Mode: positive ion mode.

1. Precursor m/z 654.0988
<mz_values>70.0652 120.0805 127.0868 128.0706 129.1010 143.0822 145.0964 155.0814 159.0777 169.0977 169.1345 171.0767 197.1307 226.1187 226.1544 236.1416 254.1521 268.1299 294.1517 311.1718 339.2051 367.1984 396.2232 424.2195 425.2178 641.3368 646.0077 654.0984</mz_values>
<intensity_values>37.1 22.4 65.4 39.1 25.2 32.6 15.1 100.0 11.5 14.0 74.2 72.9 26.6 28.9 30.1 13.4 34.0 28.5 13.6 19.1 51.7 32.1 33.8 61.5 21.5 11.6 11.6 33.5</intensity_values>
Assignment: Fragments with one fitting formula: 171.0767 C7H11N2O3+, 155.0814 C7H11N2O2+, 145.0964 C6H13N2O2+, 128.0706 C6H10NO2+, 127.0868 C6H11N2O+, 120.0805 C8H10N+, 70.0652 C4H8N+. Possible markers: 120.0805 (phenylalanine immonium), 70.0652 (proline immonium). tR 227 s.

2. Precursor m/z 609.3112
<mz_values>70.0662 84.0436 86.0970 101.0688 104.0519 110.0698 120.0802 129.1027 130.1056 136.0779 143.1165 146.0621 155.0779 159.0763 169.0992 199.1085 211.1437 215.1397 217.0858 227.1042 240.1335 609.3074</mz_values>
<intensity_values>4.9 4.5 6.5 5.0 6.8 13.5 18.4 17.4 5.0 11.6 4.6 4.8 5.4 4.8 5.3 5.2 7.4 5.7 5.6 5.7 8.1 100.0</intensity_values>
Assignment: Fragments with one fitting formula: 159.0763 C6H11N2O3+, 129.1027 C6H13N2O+, 120.0802 C8H10N+, 86.0970 C5H12N+, 84.0436 C4H6NO+. Possible markers: 120.0802 (phenylalanine immonium), 86.0970 (leucine or isoleucine immonium), 84.0436 (glutamate or glutamine fragment). tR 229 s.

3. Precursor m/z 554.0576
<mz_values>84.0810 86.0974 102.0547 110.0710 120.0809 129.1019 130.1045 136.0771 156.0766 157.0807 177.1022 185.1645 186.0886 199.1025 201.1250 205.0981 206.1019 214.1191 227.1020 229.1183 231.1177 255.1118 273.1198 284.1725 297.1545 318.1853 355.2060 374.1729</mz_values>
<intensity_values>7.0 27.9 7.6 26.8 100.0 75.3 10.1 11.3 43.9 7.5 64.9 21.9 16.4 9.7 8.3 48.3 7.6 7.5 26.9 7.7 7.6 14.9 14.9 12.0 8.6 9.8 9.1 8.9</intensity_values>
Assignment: Fragments with one fitting formula: 156.0766 C6H10N3O2+, 120.0809 C8H10N+, 110.0710 C5H8N3+, 102.0547 C4H8NO2+, 84.0810 C5H10N+. Possible markers: 120.0809 (phenylalanine immonium), 110.0710 (histidine immonium). tR 266 s.

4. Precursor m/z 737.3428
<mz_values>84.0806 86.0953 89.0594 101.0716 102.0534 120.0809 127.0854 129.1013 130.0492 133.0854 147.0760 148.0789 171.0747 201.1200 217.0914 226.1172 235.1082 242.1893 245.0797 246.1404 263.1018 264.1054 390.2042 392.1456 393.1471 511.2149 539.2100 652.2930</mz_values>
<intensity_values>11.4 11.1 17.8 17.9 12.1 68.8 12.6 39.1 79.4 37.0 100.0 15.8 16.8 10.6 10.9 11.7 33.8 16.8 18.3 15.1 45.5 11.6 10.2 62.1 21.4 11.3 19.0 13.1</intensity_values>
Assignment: Fragments with one fitting formula: 147.0760 C5H11N2O3+, 130.0492 C5H8NO3+, 120.0809 C8H10N+, 101.0716 C4H9N2O+, 89.0594 C4H9O2+, 84.0806 C5H10N+. Possible markers: 120.0809 (phenylalanine immonium), 89.0594 (polyethylene glycol unit). tR 272 s.

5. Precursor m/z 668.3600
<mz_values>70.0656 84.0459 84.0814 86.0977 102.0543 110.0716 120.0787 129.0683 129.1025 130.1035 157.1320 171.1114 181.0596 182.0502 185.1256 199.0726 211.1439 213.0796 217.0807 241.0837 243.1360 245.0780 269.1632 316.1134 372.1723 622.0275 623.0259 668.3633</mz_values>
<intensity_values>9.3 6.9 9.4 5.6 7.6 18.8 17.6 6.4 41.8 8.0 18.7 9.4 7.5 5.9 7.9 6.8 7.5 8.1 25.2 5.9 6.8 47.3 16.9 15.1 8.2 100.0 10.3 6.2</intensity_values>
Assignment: Fragments with one fitting formula: 129.1025 C6H13N2O+, 102.0543 C4H8NO2+, 84.0814 C5H10N+, 70.0656 C4H8N+. tR 284 s.

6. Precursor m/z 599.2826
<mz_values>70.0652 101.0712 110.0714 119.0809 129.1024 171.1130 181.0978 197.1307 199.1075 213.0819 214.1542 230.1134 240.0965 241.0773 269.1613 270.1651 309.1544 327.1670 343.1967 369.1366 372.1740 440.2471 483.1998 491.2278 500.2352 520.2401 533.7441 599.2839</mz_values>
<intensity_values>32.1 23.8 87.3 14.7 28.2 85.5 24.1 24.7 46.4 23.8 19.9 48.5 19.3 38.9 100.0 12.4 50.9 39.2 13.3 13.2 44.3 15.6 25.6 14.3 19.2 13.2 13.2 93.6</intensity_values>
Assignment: Fragments with one fitting formula: 171.1130 C8H15N2O2+, 129.1024 C6H13N2O+, 119.0809 C4H11N2O2+, 101.0712 C4H9N2O+, 70.0652 C4H8N+. Possible markers: 70.0652 (proline immonium). tR 219 s.

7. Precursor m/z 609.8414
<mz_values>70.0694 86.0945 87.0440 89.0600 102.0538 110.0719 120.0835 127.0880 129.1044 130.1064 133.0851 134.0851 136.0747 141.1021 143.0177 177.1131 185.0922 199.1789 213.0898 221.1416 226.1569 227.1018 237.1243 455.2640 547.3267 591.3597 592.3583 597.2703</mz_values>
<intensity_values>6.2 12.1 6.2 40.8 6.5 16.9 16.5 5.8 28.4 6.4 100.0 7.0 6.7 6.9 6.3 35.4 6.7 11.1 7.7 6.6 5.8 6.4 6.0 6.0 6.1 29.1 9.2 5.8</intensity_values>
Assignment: Fragments with one fitting formula: 141.1021 C7H13N2O+, 89.0600 C4H9O2+, 87.0440 C4H7O2+. Possible markers: 89.0600 (polyethylene glycol unit). tR 234 s.

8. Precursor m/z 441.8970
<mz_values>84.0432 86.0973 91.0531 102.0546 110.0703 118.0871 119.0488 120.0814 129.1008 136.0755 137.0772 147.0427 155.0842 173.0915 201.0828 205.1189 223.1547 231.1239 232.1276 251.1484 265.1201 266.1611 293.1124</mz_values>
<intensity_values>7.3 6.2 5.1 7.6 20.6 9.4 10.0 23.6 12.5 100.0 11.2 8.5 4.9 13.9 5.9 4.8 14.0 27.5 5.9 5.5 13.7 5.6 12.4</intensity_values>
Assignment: Fragments with one fitting formula: 173.0915 C7H13N2O3+, 136.0755 C8H10NO+, 120.0814 C8H10N+, 102.0546 C4H8NO2+. Possible markers: 136.0755 (tyrosine immonium), 120.0814 (phenylalanine immonium). tR 240 s.

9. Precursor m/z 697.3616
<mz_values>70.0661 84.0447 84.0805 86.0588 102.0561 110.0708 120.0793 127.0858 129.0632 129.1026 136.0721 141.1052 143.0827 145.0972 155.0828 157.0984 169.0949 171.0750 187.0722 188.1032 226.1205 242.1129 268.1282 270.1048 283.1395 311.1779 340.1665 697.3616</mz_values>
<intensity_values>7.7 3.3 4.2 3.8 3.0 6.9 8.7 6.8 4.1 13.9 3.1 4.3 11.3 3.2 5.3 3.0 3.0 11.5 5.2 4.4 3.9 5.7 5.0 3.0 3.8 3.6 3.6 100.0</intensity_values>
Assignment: Fragments with one fitting formula: 145.0972 C6H13N2O2+, 129.1026 C6H13N2O+, 110.0708 C5H8N3+, 84.0805 C5H10N+, 84.0447 C4H6NO+. Possible markers: 110.0708 (histidine immonium), 84.0805 (lysine or pipecolate immonium), 84.0447 (glutamate or glutamine fragment). tR 238 s.

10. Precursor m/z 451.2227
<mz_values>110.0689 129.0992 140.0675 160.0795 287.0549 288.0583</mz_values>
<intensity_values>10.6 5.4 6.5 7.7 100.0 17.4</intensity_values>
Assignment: Ion formula C18H35N4O7S+; adduct and structure open. This scan alone may not settle the call. Much of the strong signal is not assigned to this ion. tR 185 s.

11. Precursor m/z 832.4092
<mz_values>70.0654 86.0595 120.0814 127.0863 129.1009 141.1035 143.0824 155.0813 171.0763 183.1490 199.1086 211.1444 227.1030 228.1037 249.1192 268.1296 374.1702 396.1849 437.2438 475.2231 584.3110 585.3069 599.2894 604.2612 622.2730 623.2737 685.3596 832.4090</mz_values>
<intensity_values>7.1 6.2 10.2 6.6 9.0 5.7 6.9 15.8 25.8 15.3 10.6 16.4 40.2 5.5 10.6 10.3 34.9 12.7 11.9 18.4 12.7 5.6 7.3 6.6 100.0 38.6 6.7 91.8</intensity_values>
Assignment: Fragments with one fitting formula: 171.0763 C7H11N2O3+, 155.0813 C7H11N2O2+, 127.0863 C6H11N2O+, 120.0814 C8H10N+, 86.0595 C4H8NO+, 70.0654 C4H8N+. tR 237 s.

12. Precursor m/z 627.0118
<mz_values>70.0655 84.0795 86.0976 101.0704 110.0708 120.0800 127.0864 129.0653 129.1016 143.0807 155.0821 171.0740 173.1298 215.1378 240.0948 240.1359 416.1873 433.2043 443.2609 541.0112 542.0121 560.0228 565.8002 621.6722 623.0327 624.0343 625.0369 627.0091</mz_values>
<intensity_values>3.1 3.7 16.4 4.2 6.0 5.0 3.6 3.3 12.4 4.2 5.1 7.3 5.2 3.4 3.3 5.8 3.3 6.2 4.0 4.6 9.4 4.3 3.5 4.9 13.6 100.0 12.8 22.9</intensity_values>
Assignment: Fragments with one fitting formula: 120.0800 C8H10N+, 110.0708 C5H8N3+. tR 212 s.

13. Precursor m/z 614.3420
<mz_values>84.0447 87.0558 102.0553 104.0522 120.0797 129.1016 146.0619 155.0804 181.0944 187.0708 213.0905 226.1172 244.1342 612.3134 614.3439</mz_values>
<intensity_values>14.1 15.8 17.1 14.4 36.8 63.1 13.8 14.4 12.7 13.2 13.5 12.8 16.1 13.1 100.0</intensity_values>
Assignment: Fragments with one fitting formula: 102.0553 C4H8NO2+, 87.0558 C3H7N2O+, 84.0447 C4H6NO+. Possible markers: 84.0447 (glutamate or glutamine fragment). tR 236 s.

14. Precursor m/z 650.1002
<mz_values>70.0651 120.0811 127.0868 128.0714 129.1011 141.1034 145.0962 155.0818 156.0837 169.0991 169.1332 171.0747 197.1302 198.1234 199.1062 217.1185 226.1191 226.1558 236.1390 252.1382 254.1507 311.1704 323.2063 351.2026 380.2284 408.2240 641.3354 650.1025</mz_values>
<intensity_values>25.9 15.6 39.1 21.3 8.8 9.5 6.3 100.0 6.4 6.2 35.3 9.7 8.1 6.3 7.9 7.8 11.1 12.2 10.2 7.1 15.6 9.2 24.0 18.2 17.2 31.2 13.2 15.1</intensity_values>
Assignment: Fragments with one fitting formula: 155.0818 C7H11N2O2+, 127.0868 C6H11N2O+, 120.0811 C8H10N+, 70.0651 C4H8N+. Possible markers: 120.0811 (phenylalanine immonium), 70.0651 (proline immonium). tR 230 s.

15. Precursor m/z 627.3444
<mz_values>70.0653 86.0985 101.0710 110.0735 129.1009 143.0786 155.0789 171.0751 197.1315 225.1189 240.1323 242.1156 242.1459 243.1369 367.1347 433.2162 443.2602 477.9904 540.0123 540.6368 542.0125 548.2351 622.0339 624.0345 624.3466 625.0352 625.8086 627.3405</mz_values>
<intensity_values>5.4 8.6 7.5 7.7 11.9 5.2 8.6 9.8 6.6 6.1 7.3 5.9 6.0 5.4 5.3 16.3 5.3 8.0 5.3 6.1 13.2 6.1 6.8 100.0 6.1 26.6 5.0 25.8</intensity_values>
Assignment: Fragments with one fitting formula: 101.0710 C4H9N2O+, 70.0653 C4H8N+. tR 211 s.

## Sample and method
Source given for the study: food metagenome
Acquired on: maXis
Study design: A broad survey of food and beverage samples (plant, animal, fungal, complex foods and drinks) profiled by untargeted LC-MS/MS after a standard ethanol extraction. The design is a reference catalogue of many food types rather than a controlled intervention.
Extract: ethanol-water (19:1)
Setting: solid material, frozen
Method: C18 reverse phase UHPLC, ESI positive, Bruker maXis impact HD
Material: Meat_sticks_baby_food_NS_as_to_type_of_meat
Study: GFOP - Food - Beverage - Data set 1
Keywords: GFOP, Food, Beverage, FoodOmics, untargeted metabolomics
